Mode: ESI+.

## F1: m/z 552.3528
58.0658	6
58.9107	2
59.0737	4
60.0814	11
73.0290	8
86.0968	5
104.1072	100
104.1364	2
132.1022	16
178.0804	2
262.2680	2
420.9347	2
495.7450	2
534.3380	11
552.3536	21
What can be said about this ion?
Small ions: 104.1072 C5H14NO+, 73.0290 C3H5O2+, 60.0814 C3H10N+, 58.0658 C3H8N+. No confident formula. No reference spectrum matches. Retention time: 432 s.

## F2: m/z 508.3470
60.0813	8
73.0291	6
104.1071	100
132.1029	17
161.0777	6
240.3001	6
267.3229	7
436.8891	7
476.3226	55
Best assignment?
Neutral losses: CH4O to 476.3226. Small ions: 132.1029 C6H14NO2+, 104.1071 C5H14NO+, 73.0291 C3H5O2+, 60.0813 C3H10N+. Candidate ion formulas, none certain: C25H50NO9+, score 0.30. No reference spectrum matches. Retention time: 368 s.

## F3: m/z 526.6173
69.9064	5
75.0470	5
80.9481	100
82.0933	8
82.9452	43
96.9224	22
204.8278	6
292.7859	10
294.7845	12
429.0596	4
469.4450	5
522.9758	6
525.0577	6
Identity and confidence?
Likely inorganic or metal-containing ion. Retention time: 18 s.

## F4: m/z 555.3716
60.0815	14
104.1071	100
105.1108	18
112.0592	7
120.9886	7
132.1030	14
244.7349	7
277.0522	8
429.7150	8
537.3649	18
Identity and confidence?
Small ions: 132.1030 C6H14NO2+, 104.1071 C5H14NO+, 60.0815 C3H10N+. Candidate ion formulas, none certain: C34H52ClN2O2+, score 0.27. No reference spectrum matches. Retention time: 483 s.

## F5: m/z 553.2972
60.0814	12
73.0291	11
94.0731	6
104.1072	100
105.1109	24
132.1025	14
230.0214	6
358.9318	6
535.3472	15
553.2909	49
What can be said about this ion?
Small ions: 132.1025 C6H14NO2+, 104.1072 C5H14NO+, 73.0291 C3H5O2+, 60.0814 C3H10N+. No confident formula. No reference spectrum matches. Retention time: 432 s.

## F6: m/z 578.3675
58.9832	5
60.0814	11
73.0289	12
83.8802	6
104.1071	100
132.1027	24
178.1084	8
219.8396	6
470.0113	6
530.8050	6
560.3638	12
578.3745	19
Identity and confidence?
Ion formula probably C32H52NO8+. Retention time: 478 s.
Assigned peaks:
- m/z 60.0814 C3H10N+
- m/z 73.0289 C3H5O2+
- m/z 104.1071 C5H14NO+
- m/z 132.1027 C6H14NO2+
- m/z 178.1084 C7H16NO4+
- m/z 578.3745 C32H52NO8+ (precursor)

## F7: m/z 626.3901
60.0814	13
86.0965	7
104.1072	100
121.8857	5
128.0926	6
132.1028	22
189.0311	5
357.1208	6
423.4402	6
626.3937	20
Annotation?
Small ions: 132.1028 C6H14NO2+, 104.1072 C5H14NO+, 86.0965 C5H12N+, 60.0814 C3H10N+. No confident formula. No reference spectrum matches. Retention time: 326 s.

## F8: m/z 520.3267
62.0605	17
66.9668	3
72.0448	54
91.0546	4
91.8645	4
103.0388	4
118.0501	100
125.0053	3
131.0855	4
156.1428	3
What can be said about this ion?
Candidate ion formulas, none certain: C29H46NO7+, score 0.63. Under C29H46NO7+: main product ions: 131.0855 C10H11+, 118.0501 C4H8NO3+, 103.0388 C4H7O3+, 91.0546 C7H7+, 72.0448 C3H6NO+, 62.0605 C2H8NO+. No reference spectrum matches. Retention time: 528 s.

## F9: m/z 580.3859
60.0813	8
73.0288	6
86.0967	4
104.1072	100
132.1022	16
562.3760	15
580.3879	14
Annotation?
Neutral losses: H2O to 562.3760. Candidate ion formulas, none certain: C32H54NO8+, score 0.89. Top candidate: [M+H]+ of C32H53NO8. Under C32H54NO8+: peaks explained: 562.3760 C32H52NO7+, 132.1022 C6H14NO2+, 104.1072 C5H14NO+, 86.0967 C5H12N+, 73.0288 C3H5O2+, 60.0813 C3H10N+. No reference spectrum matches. Retention time: 540 s.

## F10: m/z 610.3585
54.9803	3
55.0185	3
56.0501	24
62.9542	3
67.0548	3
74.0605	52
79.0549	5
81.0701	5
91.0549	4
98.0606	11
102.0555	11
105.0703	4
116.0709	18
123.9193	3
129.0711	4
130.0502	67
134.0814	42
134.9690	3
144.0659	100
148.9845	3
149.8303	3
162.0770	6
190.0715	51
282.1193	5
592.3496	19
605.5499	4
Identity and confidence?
Neutral losses: H2O to 592.3496. Candidate ion formulas, none certain: C32H52NO10+, score 0.76; C30H53NNaO10+, score 0.09. Under C32H52NO10+: assigned ions: 592.3496 C32H50NO9+, 282.1193 C10H20NO8+, 190.0715 C7H12NO5+, 162.0770 C6H12NO4+, 144.0659 C6H10NO3+, 134.0814 C5H12NO3+, 130.0502 C5H8NO3+, 129.0711 C10H9+, 116.0709 C5H10NO2+, 102.0555 C4H8NO2+, 98.0606 C5H8NO+, 81.0701 C6H9+, 79.0549 C6H7+, 74.0605 C3H8NO+, 56.0501 C3H6N+. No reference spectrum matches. Retention time: 535 s.

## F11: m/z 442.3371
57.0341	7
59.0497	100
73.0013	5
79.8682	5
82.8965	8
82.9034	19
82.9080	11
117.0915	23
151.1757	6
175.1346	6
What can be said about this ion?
Small ions: 117.0915 C6H13O2+, 59.0497 C3H7O+, 57.0341 C3H5O+. No confident formula. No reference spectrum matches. Retention time: 189 s.

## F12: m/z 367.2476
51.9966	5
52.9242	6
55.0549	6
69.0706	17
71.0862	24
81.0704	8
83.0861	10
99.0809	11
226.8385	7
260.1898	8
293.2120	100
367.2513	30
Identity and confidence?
Candidate ion formulas, none certain: C21H35O5+, score 0.81. Under C21H35O5+: fragment formulas: 293.2120 C18H29O3+, 99.0809 C6H11O+, 83.0861 C6H11+, 81.0704 C6H9+, 71.0862 C5H11+, 69.0706 C5H9+, 55.0549 C4H7+. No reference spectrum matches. Retention time: 427 s.

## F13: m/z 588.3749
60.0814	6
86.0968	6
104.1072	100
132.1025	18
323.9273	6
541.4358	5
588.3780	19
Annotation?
Small ions: 132.1025 C6H14NO2+, 104.1072 C5H14NO+, 86.0968 C5H12N+, 60.0814 C3H10N+. Candidate ion formulas, none certain: C30H54NO10+, score 0.44. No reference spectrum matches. Retention time: 498 s.

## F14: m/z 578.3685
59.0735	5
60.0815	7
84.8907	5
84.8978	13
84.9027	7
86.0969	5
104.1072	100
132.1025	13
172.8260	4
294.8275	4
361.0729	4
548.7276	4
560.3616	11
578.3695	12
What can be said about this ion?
Ion formula probably C32H52NO8+. Retention time: 511 s.
Assigned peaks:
- m/z 60.0815 C3H10N+
- m/z 86.0969 C5H12N+
- m/z 104.1072 C5H14NO+
- m/z 132.1025 C6H14NO2+
- m/z 560.3616 C32H50NO7+ (loss of H2O)
- m/z 578.3695 C32H52NO8+ (precursor)

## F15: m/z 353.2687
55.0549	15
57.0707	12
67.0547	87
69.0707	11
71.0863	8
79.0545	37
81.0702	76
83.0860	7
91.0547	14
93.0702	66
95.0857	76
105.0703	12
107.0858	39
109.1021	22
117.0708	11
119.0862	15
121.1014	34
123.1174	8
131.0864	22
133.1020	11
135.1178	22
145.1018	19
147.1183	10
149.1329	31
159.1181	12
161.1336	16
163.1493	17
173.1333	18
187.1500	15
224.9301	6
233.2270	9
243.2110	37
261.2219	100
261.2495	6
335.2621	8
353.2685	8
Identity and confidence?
Tentatively the lipid MG 18:3 (C21H36O4, [M+H]+). Retention time: 476 s.
Assigned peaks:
- m/z 55.0549 C4H7+
- m/z 57.0707 C4H9+
- m/z 67.0547 C5H7+
- m/z 69.0707 C5H9+
- m/z 71.0863 C5H11+
- m/z 79.0545 C6H7+
- m/z 81.0702 C6H9+
- m/z 83.0860 C6H11+
- m/z 91.0547 C7H7+
- m/z 93.0702 C7H9+
- m/z 95.0857 C7H11+
- m/z 105.0703 C8H9+
- m/z 107.0858 C8H11+
- m/z 109.1021 C8H13+
- m/z 117.0708 C9H9+
- m/z 119.0862 C9H11+
- m/z 121.1014 C9H13+
- m/z 123.1174 C9H15+
- m/z 131.0864 C10H11+
- m/z 133.1020 C10H13+
- m/z 135.1178 C10H15+
- m/z 145.1018 C11H13+
- m/z 149.1329 C11H17+
- m/z 159.1181 C12H15+ (loss of C9H22O4)
- m/z 161.1336 C12H17+ (loss of C9H20O4)
- m/z 163.1493 C12H19+ (loss of C9H18O4)
- m/z 173.1333 C13H17+ (loss of C8H20O4)
- m/z 233.2270 C17H29+ (loss of C4H8O4)
- m/z 243.2110 C18H27+ (loss of C3H10O4)
- m/z 261.2219 C18H29O+ (loss of C3H8O3)
- m/z 353.2685 C21H37O4+ (precursor)

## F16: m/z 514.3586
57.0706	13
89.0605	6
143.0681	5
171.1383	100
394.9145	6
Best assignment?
[M+NH4]+ of C24H48O10; best candidate, uncertain: CCCCCCCC(=O)OCCOCCOCCOCCOCCOCCOCCOCCO. Retention time: 433 s.
Ranked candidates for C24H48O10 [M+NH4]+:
- 0.69 CCCCCCCC(=O)OCCOCCOCCOCCOCCOCCOCCOCCO
- 0.31 not listed
Assigned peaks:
- m/z 57.0706 C4H9+
- m/z 89.0605 C4H9O2+
- m/z 171.1383 C10H19O2+

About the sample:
Organism or sample type: Cyanobacteria
MS platform: Q Exactive
Method: Q Exactive positive, data-dependent top 28
Title: Cyanobacteria 2286 metabolomics on Q Exactive
